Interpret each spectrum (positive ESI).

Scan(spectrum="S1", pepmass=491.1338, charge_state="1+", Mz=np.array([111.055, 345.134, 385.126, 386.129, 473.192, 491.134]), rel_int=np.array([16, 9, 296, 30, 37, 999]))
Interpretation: Ion formula probably C25H24NaO9+. This scan alone may not settle the call. Eluted at 4.3 min.

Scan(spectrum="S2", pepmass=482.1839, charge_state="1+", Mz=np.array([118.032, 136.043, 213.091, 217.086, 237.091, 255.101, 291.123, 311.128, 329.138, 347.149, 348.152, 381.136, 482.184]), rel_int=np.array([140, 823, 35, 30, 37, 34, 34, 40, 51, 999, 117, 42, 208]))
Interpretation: Ion formula probably C26H28NO8+. This scan alone may not settle the call. Eluted at 4.3 min.

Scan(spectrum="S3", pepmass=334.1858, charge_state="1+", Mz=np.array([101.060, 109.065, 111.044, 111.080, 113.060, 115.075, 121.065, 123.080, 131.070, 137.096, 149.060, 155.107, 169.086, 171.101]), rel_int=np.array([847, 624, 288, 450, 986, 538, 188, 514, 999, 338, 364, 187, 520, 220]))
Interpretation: Likely formula C15H24O7 ([M+NH4]+, ion C15H28NO7+). Eluted at 4.4 min.
Assigned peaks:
- 171.101 = C9H15O3+
- 169.086 = C9H13O3+
- 155.107 = C9H15O2+
- 149.060 = C9H9O2+
- 137.096 = C9H13O+
- 131.070 = C6H11O3+
- 123.080 = C8H11O+
- 121.065 = C8H9O+
- 115.075 = C6H11O2+
- 113.060 = C6H9O2+
- 111.080 = C7H11O+
- 111.044 = C6H7O2+
- 109.065 = C7H9O+
- 101.060 = C5H9O2+

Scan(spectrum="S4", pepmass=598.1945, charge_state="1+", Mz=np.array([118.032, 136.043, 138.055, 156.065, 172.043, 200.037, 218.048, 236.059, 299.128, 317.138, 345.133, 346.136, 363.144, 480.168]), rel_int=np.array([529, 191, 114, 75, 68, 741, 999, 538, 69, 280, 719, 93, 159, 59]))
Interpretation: Formula candidates: C27H36NO12S+ 0.10. Eluted at 4.5 min.

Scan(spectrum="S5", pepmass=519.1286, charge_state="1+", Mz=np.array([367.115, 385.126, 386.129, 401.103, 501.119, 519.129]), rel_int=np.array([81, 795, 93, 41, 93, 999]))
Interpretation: Likely formula C23H28O10S ([M+Na]+, ion C23H28NaO10S+). Another ion of the same compound would help confirm this. Eluted at 4.5 min.
Assigned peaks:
- 519.129 = C23H28NaO10S+ precursor
- 501.119 = C23H26NaO9S+
- 401.103 = C19H22NaO6S+
- 385.126 = C19H22NaO7+
- 367.115 = C19H20NaO6+

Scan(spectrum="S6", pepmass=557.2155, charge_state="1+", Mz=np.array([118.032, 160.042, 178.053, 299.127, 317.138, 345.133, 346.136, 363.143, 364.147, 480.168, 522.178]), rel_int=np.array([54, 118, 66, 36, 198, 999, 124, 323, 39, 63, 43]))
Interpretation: Ion formula probably C25H37N2O10S+. Eluted at 4.5 min.
Assigned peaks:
- 522.178 = C25H32NO9S+
- 480.168 = C23H30NO8S+
- 178.053 = C6H12NO3S+
- 160.042 = C6H10NO2S+
- 118.032 = C4H8NOS+

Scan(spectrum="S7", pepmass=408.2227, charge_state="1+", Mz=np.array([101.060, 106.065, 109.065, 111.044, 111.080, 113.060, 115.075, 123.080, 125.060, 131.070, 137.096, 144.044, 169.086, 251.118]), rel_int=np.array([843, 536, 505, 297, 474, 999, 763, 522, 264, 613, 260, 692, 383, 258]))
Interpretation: Ion formula probably C18H34NO9+. Eluted at 4.8 min.
Assigned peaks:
- 169.086 = C9H13O3+
- 137.096 = C9H13O+
- 131.070 = C6H11O3+
- 125.060 = C7H9O2+
- 123.080 = C8H11O+
- 115.075 = C6H11O2+
- 113.060 = C6H9O2+
- 111.080 = C7H11O+
- 111.044 = C6H7O2+
- 109.065 = C7H9O+
- 101.060 = C5H9O2+

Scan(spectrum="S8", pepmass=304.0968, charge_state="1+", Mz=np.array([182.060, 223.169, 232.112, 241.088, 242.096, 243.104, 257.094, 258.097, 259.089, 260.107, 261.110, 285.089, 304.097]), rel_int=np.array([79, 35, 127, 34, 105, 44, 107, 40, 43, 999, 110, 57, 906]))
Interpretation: Likely formula C19H13NO3 ([M+H]+, ion C19H14NO3+). Eluted at 4.8 min.
Assigned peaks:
- 304.097 = C19H14NO3+ precursor
- 260.107 = C18H14NO+
- 242.096 = C18H12N+
- 232.112 = C17H14N+
- 182.060 = C12H8NO+

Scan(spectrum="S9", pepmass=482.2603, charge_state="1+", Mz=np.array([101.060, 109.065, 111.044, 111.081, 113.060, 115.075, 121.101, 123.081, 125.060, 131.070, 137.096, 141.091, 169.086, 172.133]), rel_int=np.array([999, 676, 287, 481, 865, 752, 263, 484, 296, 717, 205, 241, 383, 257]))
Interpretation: Formula candidates: C21H40NO11+ 0.76. Assuming C21H40NO11+: main product ions: 172.133 C9H18NO2+, 169.086 C9H13O3+, 141.091 C8H13O2+, 137.096 C9H13O+, 131.070 C6H11O3+, 125.060 C7H9O2+, 123.081 C8H11O+, 121.101 C9H13+, 115.075 C6H11O2+, 113.060 C6H9O2+, 111.081 C7H11O+, 111.044 C6H7O2+, 109.065 C7H9O+, 101.060 C5H9O2+. Eluted at 4.8 min.

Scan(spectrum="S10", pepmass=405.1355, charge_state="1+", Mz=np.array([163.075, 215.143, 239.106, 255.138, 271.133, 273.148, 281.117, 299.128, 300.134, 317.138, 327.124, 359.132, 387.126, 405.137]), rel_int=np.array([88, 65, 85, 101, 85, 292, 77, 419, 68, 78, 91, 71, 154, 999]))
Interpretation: Formula candidates: C21H25O6S+ 0.46. Precursor loses H2O to 387.126. Eluted at 4.9 min.

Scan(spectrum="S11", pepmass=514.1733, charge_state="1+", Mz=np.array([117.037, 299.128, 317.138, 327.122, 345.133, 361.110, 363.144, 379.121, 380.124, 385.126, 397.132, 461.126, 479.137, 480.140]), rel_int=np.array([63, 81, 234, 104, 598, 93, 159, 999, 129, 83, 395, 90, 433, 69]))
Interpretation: Reads as metal adduct ion. Eluted at 4.9 min.

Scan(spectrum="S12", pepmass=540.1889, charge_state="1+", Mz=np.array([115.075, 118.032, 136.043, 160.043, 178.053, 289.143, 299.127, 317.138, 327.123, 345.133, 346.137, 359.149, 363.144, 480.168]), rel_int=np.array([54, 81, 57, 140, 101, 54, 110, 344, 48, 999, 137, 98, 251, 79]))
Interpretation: Ion formula probably C25H34NO10S+. Eluted at 4.9 min.
Assigned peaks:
- 480.168 = C23H30NO8S+
- 359.149 = C20H23O6+
- 327.123 = C19H19O5+
- 299.127 = C18H19O4+
- 289.143 = C17H21O4+
- 178.053 = C6H12NO3S+
- 160.043 = C6H10NO2S+
- 136.043 = C4H10NO2S+
- 118.032 = C4H8NOS+
- 115.075 = C6H11O2+

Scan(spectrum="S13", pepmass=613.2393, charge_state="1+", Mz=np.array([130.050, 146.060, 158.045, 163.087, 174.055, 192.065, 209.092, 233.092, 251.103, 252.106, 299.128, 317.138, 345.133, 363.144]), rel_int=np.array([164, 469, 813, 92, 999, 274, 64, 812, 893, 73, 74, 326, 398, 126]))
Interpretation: Formula candidates: C31H37N2O11+ 0.12. Low-mass fragments fit 130.050 C5H8NO3+. Eluted at 5.2 min.

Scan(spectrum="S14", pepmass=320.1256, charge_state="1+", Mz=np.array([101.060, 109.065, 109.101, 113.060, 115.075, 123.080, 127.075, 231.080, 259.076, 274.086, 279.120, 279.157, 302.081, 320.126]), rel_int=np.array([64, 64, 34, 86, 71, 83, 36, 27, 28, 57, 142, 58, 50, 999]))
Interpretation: Likely formula C18H19NO3 ([M+Na]+, ion C18H19NNaO3+). Another ion of the same compound would help confirm this. Eluted at 5.6 min.
Assigned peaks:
- 320.126 = C18H19NNaO3+ precursor
- 231.080 = C17H11O+
- 127.075 = C7H11O2+
- 123.080 = C8H11O+
- 115.075 = C6H11O2+
- 113.060 = C6H9O2+
- 109.101 = C8H13+
- 109.065 = C7H9O+
- 101.060 = C5H9O2+

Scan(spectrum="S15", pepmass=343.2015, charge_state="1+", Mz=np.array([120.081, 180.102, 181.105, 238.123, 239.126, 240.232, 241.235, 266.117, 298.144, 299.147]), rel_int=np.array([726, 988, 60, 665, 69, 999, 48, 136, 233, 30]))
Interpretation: Precursor loses C2H7N to 298.144. Low-mass fragments fit 120.081 C8H10N+. Eluted at 5.6 min.

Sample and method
Organism or sample type: Streptomyces sp.
MS platform: Q Exactive
This injection: extract: methanol; medium: ISP-2 agar; time: 14 days; method: C18 reversed phase, positive mode DDA, Q Exactive; material: culture extract
Title: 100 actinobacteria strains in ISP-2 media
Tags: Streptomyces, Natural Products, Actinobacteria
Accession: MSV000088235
